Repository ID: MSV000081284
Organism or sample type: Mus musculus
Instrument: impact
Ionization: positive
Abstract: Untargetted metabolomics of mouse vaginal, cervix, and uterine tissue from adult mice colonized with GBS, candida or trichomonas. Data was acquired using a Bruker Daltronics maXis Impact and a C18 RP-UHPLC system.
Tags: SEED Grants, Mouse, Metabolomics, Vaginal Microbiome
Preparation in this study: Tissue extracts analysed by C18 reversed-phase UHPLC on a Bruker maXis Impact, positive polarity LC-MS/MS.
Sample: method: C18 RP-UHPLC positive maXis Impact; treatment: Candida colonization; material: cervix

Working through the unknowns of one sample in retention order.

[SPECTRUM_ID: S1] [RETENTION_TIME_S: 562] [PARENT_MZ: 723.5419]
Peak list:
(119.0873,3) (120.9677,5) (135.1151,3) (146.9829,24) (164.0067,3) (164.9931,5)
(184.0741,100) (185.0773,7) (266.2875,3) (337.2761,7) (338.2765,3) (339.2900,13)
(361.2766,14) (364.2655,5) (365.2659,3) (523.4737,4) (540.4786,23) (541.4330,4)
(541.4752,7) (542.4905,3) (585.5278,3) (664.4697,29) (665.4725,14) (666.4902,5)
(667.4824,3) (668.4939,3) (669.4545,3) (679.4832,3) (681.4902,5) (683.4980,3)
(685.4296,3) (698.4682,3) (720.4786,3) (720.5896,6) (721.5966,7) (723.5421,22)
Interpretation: Ion formula C39H77N2NaO6P+; adduct and structure open. Likely class: Sphingolipids. A better scan would help confirm this. (p = 0.95).
Fragment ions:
723.5421: C39H77N2NaO6P+ (precursor)
664.4697: C36H68NNaO6P+ (C3H9N lost)
364.2655: C25H34NO+
146.9829: C2H5NaO4P+

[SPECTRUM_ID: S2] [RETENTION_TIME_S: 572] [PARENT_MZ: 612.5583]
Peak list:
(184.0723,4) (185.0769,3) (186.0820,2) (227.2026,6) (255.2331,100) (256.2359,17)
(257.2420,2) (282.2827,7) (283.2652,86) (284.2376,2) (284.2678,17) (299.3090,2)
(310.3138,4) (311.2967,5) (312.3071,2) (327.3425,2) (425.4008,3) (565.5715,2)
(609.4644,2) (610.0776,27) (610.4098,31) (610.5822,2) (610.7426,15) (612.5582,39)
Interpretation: C37H74NO5+; most likely C37H74NO5 as [M]+. No structure assigned. A better scan would help confirm this. (p = 0.76).
Fragment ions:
612.5582: C37H74NO5+ (precursor)
311.2967: C20H39O2+
283.2652: C18H35O2+
255.2331: C16H31O2+
Possible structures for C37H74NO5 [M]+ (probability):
0.15 CCCCCCCCCCCCCCCC(=O)OCC[N+](C)(CCO)CCOC(=O)CCCCCCCCCCCCC (in silico)
0.85 not listed

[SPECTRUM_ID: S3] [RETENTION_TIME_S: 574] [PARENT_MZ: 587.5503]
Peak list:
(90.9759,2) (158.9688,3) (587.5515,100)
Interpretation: Likely inorganic or metal-containing ion. A better scan would help confirm this. (p = 0.77)

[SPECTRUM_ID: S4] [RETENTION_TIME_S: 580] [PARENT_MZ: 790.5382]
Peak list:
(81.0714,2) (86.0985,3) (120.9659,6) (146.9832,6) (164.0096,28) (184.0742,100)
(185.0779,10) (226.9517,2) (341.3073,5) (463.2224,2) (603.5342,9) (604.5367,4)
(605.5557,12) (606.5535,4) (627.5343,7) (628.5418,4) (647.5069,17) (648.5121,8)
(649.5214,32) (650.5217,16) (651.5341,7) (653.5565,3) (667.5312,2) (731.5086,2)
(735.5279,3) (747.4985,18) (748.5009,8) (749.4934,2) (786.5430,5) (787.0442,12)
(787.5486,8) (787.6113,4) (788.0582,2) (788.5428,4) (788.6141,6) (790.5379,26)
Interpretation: Ion formula probably C45H77NO8P+. Likely class: Glycerophospholipids. (p = 0.71).
Fragment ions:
790.5379: C45H77NO8P+ (precursor)
747.4985: C43H72O8P+ (C2H5N lost)
651.5341: C43H71O4+
649.5214: C43H69O4+
647.5069: C43H67O4+
627.5343: C41H71O4+
605.5557: C42H71NO+•
603.5342: C39H71O4+
341.3073: C21H41O3+
184.0742: C5H15NO4P+

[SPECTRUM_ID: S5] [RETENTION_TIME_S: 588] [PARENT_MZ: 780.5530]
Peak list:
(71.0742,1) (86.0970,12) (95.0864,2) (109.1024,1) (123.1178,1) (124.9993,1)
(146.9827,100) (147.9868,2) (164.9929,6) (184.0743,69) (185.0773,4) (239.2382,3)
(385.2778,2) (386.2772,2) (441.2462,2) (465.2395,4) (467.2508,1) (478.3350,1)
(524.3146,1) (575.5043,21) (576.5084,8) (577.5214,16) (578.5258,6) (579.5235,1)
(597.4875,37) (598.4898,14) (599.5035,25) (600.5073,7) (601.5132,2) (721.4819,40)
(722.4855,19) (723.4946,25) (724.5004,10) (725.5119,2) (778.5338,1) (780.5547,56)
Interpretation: A weak lead: PC 34:2, C42H80NO8P, [M+Na]+. (p = 0.52).
Fragment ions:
780.5547: C42H80NNaO8P+ (precursor)
723.4946: C39H73NaO8P+ (C3H7N lost)
721.4819: C39H71NaO8P+ (C3H9N lost)
577.5214: C37H69O4+
164.9929: C2H7NaO5P+
146.9827: C2H5NaO4P+
86.0970: C5H12N+

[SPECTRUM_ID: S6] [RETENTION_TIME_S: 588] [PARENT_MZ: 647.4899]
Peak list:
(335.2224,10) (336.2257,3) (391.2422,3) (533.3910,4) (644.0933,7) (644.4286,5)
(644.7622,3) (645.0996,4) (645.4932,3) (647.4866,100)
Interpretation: Ion formula probably C37H68NaO7+. A better scan would help confirm this.

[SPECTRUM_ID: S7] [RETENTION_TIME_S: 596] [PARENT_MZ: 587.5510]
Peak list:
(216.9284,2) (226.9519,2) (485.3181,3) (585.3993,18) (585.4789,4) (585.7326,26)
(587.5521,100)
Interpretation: Ion formula C36H72N2NaO2+; adduct and structure open. This ion alone may not settle the call.

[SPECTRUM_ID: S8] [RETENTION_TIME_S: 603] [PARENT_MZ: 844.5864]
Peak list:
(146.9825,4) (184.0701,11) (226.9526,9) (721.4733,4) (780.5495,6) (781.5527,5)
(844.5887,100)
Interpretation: Ion formula probably C49H83NO8P+. A better scan would help confirm this.

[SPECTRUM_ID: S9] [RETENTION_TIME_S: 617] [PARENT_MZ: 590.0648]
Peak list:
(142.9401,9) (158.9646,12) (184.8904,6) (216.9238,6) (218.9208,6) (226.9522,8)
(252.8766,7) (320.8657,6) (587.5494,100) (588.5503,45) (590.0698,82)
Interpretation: Likely inorganic or metal-containing ion. A better scan would help confirm this. (p = 0.78)

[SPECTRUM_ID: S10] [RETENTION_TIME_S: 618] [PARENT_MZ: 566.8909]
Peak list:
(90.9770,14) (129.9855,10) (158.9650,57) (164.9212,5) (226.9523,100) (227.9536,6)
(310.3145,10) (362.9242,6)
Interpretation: Likely inorganic or metal-containing ion. (p = 0.80)

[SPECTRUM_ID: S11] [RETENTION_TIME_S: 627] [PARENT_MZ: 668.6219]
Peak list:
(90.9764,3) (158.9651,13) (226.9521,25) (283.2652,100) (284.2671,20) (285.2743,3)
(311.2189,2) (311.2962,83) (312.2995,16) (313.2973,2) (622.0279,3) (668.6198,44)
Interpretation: Ion formula probably C41H82NO5+.
Fragment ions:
668.6198: C41H82NO5+ (precursor)
311.2962: C20H39O2+
283.2652: C18H35O2+

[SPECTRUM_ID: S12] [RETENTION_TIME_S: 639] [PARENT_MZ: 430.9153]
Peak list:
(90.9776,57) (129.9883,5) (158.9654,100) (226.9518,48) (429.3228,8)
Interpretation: Probably not a sample metabolite as such: salt cluster ion, C6H6O12Na7+. (p = 0.84)

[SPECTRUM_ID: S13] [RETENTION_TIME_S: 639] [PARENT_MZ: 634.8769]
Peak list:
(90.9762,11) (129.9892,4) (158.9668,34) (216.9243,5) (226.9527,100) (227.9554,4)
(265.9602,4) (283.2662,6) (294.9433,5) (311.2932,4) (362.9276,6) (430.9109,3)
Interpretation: Likely inorganic or metal-containing ion. (p = 0.80)

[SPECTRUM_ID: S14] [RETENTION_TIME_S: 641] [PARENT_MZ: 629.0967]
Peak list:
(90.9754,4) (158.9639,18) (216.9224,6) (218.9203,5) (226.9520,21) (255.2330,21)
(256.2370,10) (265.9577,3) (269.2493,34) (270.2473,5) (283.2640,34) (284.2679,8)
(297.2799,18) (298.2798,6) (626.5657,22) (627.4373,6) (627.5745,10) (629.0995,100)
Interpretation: Likely inorganic or metal-containing ion. A better scan would help confirm this. (p = 0.78)

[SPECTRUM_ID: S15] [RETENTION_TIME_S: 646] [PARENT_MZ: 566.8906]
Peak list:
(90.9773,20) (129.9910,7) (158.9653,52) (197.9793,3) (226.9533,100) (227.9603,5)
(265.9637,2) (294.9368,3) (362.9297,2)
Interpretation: Likely inorganic or metal-containing ion. (p = 0.80)

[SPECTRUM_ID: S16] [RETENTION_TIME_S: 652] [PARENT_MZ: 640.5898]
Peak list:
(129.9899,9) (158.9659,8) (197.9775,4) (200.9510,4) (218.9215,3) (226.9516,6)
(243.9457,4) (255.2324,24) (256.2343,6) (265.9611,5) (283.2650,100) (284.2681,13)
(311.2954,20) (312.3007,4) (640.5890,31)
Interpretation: Ion formula probably C39H78NO5+.
Fragment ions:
640.5890: C39H78NO5+ (precursor)
311.2954: C20H39O2+
283.2650: C18H35O2+
255.2324: C16H31O2+
